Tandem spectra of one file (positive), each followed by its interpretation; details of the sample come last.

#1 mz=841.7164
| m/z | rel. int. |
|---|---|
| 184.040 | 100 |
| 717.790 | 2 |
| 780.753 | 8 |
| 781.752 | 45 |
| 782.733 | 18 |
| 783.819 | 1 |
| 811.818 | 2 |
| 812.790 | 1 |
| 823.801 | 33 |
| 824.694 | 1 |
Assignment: Best ion formula, uncertain: C49H98N2O6P+. Eluted at 24.4 min.

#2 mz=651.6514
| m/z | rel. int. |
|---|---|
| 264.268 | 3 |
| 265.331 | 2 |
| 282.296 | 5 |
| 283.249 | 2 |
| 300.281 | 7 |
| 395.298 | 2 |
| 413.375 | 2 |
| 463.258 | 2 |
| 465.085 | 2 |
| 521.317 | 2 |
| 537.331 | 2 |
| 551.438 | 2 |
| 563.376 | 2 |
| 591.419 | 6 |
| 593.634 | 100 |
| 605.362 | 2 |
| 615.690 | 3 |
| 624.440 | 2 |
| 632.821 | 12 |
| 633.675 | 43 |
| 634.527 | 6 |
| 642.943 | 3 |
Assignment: Reads as inorganic or metal-containing ion. A better scan would help confirm this. Eluted at 24.0 min.

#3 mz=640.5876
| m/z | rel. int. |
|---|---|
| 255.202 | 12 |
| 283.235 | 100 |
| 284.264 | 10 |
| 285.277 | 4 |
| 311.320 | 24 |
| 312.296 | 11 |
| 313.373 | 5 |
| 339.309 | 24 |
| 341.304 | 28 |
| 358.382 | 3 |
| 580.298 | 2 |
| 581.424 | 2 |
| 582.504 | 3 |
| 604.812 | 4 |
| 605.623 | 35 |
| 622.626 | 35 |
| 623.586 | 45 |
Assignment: Ion formula C39H78NO5+; adduct and structure open. Eluted at 24.3 min.

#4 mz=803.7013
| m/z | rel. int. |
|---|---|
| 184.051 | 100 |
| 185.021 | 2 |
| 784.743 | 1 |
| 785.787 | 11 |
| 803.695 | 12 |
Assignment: Best ion formula, uncertain: C46H96N2O6P+. A better scan would help confirm this. Eluted at 24.1 min.

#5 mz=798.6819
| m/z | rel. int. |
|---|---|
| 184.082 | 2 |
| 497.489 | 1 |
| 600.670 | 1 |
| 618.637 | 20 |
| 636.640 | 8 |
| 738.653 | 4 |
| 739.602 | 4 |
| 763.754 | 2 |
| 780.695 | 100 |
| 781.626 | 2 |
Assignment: Best ion formula, uncertain: C47H92NO8+. Some main peaks are unassigned, so the spectrum may be mixed. Eluted at 24.0 min.

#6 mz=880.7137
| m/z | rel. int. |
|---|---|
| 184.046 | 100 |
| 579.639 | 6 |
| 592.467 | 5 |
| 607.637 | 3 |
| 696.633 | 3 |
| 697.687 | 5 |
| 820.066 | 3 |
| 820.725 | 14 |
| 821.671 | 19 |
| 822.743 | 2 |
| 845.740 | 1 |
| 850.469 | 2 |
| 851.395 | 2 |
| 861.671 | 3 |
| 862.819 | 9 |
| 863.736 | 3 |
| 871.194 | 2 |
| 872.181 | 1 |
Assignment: Best ion formula, uncertain: C52H99NO7P+. A better scan would help confirm this. Eluted at 24.3 min.

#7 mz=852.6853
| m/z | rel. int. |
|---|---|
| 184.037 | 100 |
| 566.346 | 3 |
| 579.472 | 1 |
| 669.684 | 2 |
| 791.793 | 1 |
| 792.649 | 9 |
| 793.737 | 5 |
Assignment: Likely the lipid PC O-42:4 (C50H94NO7P, [M+H]+). A better scan would help confirm this. Eluted at 24.0 min.

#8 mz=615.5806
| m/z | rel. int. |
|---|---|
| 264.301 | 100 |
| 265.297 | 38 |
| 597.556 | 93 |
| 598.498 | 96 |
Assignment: Ion formula C38H76N2NaO2+; adduct and structure open. Another ion of the same compound would help confirm this. Eluted at 24.0 min.

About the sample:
MS platform: LTQ Velos ETD
Run type: pooled QC
Method: LC-MS/MS lipidomics positive mode
Project: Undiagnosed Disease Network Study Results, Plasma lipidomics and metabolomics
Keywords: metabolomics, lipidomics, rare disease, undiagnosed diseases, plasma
